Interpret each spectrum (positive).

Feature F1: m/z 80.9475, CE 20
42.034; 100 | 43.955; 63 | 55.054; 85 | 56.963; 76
Likely inorganic or metal-containing ion. This scan alone may not settle the call. Estimated probability 0.78. RT 0.9 min.

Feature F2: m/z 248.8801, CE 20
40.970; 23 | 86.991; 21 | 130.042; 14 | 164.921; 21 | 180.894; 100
Likely inorganic or metal-containing ion. Estimated probability 0.65. RT 0.9 min.

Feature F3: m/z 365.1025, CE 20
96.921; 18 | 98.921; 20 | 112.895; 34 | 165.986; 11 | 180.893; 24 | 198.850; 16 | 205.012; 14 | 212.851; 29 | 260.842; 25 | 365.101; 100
Best ion formula, uncertain: C12H22NaO11+. This scan alone may not settle the call. Much of the strong signal is not assigned to this ion. RT 1.1 min.

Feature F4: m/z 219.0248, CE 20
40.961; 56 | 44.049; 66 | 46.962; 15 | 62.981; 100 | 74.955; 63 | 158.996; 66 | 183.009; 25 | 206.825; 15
Likely inorganic or metal-containing ion. Estimated probability 0.65. RT 1.0 min.

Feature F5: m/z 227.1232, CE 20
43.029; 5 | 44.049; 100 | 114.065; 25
Best ion formula, uncertain: C8H15N6O2+. Estimated probability 0.86. RT 1.1 min.
Assigned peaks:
- 44.049 C2H6N+
- 114.065 C4H8N3O+
Possible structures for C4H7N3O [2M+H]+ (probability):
- Creatinine, CN1CC(=O)NC1=N: 0.30
- other: 0.70

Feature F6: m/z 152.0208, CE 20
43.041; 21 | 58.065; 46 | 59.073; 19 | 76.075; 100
Composition C4H7KN3O+; not identified further. This ion alone may not settle the call. Much of the strong signal is not assigned to this ion. RT 1.1 min.

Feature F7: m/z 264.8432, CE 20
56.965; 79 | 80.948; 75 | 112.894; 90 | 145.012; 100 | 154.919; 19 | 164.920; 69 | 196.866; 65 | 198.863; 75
Likely inorganic or metal-containing ion. Estimated probability 0.65. RT 0.9 min.

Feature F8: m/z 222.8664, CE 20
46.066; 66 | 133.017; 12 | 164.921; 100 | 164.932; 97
Likely inorganic or metal-containing ion. Estimated probability 0.65. RT 0.9 min.

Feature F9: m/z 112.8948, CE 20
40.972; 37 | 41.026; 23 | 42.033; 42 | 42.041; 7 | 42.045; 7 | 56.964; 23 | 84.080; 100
No confident formula. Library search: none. RT 0.9 min.

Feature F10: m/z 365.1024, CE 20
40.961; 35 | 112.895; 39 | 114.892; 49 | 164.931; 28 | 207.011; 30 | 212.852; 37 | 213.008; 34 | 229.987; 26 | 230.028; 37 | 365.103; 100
Best ion formula, uncertain: C12H22NaO11+. This scan alone may not settle the call. Much of the strong signal is not assigned to this ion. RT 1.0 min.

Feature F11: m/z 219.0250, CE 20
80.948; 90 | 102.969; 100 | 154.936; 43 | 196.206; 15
Likely inorganic or metal-containing ion. Estimated probability 0.65. RT 0.9 min.

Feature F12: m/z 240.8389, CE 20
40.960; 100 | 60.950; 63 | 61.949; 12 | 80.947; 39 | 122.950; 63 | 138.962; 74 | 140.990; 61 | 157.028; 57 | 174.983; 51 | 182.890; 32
Likely inorganic or metal-containing ion. Estimated probability 0.65. The spectrum may be mixed. RT 1.0 min.

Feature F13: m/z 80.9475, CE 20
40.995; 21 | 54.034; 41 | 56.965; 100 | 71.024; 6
Likely inorganic or metal-containing ion. This scan alone may not settle the call. Estimated probability 0.78. RT 1.0 min.

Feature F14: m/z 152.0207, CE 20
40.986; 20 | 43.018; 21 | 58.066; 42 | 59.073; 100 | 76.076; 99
Composition C4H7KN3O+; not identified further. This ion alone may not settle the call. Much of the strong signal is not assigned to this ion. RT 1.1 min.

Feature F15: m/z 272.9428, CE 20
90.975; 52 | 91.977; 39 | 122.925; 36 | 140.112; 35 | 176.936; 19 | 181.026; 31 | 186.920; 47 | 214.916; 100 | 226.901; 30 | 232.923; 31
Likely inorganic or metal-containing ion. Estimated probability 0.65. RT 0.9 min.

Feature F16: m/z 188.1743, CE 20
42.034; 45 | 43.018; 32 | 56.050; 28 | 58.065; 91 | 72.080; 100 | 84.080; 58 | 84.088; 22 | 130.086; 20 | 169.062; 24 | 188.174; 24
Best ion formula, uncertain: C9H22N3O+. Estimated probability 0.71. RT 1.1 min.
Assigned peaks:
- 42.034 C2H4N+
- 43.018 C2H3O+
- 56.050 C3H6N+
- 58.065 C3H8N+
- 72.080 C4H10N+
- 84.080 C5H10N+
- 188.174 C9H22N3O+ precursor

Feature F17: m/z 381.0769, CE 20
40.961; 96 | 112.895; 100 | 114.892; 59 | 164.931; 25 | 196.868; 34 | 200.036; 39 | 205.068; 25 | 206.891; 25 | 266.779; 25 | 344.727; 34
Likely inorganic or metal-containing ion. Estimated probability 0.65. RT 1.0 min.

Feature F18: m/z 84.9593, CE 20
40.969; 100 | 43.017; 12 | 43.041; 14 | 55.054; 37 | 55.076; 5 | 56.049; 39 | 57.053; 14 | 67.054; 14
Losses from the precursor: CO2 to 40.969. No confident formula. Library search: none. RT 0.9 min.

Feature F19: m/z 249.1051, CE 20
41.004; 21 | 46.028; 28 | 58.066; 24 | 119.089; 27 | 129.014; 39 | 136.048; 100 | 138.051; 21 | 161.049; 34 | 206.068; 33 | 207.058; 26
[2M+Na]+ of C4H7N3O; best candidate, uncertain: Creatinine, CN1CC(=O)NC1=N. This ion alone may not settle the call. Estimated probability 0.66. RT 1.1 min.
Assigned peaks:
- 46.028 CH4NO+
- 136.048 C4H7N3NaO+

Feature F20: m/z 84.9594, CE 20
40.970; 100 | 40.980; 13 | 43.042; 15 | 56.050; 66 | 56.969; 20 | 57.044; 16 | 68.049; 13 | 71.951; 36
Likely inorganic or metal-containing ion. This scan alone may not settle the call. Estimated probability 0.78. RT 0.9 min.

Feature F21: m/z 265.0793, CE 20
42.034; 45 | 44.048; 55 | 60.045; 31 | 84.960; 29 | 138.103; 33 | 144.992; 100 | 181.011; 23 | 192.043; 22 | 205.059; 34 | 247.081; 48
Losses from the precursor: C2H4O2 to 205.059. By mass alone: 42.034 C2H4N+. No confident formula. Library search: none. RT 1.1 min.

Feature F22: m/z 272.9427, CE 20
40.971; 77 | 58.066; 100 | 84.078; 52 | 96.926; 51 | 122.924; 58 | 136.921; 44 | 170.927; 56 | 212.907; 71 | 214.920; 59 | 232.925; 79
Likely inorganic or metal-containing ion. Estimated probability 0.65. RT 0.8 min.

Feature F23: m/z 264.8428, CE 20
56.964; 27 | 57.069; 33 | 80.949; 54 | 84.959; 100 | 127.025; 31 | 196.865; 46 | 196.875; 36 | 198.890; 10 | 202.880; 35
Likely inorganic or metal-containing ion. Estimated probability 0.65. RT 0.9 min.

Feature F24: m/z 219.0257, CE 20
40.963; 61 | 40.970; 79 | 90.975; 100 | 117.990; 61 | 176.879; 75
Likely inorganic or metal-containing ion. Estimated probability 0.65. RT 0.9 min.

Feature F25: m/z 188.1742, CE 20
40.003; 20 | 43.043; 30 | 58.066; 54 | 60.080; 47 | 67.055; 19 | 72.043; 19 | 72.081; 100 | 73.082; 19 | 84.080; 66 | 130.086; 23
C9H22N3O+; most likely C9H21N3O as [M+H]+. No structure assigned. This scan alone may not settle the call. Estimated probability 0.79. RT 1.1 min.
Assigned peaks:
- 58.066 C3H8N+
- 60.080 C3H10N+
- 72.043 C3H6NO+
- 72.081 C4H10N+
- 84.080 C5H10N+

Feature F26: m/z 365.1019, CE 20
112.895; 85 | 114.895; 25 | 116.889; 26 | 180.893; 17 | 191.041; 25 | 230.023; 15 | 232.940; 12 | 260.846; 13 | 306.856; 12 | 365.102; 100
Best ion formula, uncertain: C12H22NaO11+. This scan alone may not settle the call. Much of the strong signal is not assigned to this ion. The spectrum may be mixed. RT 1.0 min.

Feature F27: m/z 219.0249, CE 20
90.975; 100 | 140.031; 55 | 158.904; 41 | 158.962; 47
Likely inorganic or metal-containing ion. Estimated probability 0.65. RT 1.0 min.

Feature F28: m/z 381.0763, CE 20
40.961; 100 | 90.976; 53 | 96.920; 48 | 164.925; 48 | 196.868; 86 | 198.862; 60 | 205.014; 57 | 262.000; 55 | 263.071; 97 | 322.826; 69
Likely inorganic or metal-containing ion. Estimated probability 0.65. RT 1.0 min.

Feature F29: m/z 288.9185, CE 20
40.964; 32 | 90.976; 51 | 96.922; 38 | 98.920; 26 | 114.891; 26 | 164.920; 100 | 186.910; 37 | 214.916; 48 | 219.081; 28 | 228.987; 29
Likely inorganic or metal-containing ion. Estimated probability 0.65. RT 0.9 min.

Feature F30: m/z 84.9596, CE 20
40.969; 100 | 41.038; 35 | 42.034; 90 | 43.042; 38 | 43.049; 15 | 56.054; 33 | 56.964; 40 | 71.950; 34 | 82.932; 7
Losses from the precursor: CO to 56.964, CO2 to 40.969. No confident formula. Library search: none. RT 0.9 min.

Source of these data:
Organism or sample type: Homo sapiens
Instrument: Bruker TIMS tof MS
Extract: FASP residue (concentrate)
Material: urine
Sample: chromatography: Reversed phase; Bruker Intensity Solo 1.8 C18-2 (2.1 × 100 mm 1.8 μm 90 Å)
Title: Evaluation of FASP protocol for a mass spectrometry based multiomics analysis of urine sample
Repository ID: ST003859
